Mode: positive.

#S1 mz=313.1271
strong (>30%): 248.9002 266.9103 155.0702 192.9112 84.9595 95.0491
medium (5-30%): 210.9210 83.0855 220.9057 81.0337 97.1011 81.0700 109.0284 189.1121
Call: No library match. No confident formula. By mass alone: 97.1011 C7H13+, 83.0855 C6H11+, 81.0700 C6H9+, 81.0337 C5H5O+. It comes off at 5.0 min.

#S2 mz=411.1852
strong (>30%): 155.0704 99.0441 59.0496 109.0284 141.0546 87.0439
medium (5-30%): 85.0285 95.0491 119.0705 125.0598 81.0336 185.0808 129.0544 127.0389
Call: Fragment formulas: 155.0704 C8H11O3+, 99.0441 C5H7O2+, 59.0496 C3H7O+. Ion formula probably C17H31O11+. It comes off at 5.0 min.

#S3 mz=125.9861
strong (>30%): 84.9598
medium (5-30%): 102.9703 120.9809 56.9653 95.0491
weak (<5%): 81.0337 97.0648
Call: Reads as calcium adduct ion (CaC3H4NO2+). It comes off at 5.0 min.

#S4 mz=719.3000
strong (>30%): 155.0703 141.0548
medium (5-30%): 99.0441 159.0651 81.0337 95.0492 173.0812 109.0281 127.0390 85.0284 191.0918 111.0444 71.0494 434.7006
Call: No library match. Formula candidates: C47H43O7+ (91% of fragment height). By mass alone: 141.0548 C7H9O3+, 111.0444 C6H7O2+, 85.0284 C4H5O2+, 81.0337 C5H5O+, 71.0494 C4H7O+. It comes off at 5.0 min.

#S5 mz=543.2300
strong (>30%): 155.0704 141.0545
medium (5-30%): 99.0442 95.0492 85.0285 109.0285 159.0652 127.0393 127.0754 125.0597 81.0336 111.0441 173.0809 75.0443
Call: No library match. No confident formula. By mass alone: 155.0704 C8H11O3+, 127.0393 C6H7O3+, 99.0442 C5H7O2+, 85.0285 C4H5O2+, 81.0336 C5H5O+. It comes off at 5.1 min.

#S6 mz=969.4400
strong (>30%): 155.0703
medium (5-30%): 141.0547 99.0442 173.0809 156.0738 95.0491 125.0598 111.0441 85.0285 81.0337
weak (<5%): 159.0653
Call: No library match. No confident formula. By mass alone: 125.0598 C7H9O2+, 99.0442 C5H7O2+, 85.0285 C4H5O2+, 81.0337 C5H5O+. It comes off at 5.1 min.

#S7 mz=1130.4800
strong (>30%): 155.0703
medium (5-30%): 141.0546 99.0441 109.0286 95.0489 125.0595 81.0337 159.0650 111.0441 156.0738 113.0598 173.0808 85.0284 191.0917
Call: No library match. No confident formula. By mass alone: 113.0598 C6H9O2+, 111.0441 C6H7O2+, 109.0286 C6H5O2+, 85.0284 C4H5O2+, 81.0337 C5H5O+. It comes off at 5.1 min.

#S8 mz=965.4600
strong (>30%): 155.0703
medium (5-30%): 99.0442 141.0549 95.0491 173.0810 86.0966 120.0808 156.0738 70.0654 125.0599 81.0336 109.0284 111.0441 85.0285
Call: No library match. No confident formula. By mass alone: 141.0549 C7H9O3+, 120.0808 C8H10N+, 99.0442 C5H7O2+, 86.0966 C5H12N+, 70.0654 C4H8N+. It comes off at 5.1 min.

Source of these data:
Organism or sample type: Homo sapiens
Mass spectrometer: Q Exactive
Time: 10:00 h
Material: saliva
Extract: 80% methanol
Study: SEED - Saliva Dataset
Repository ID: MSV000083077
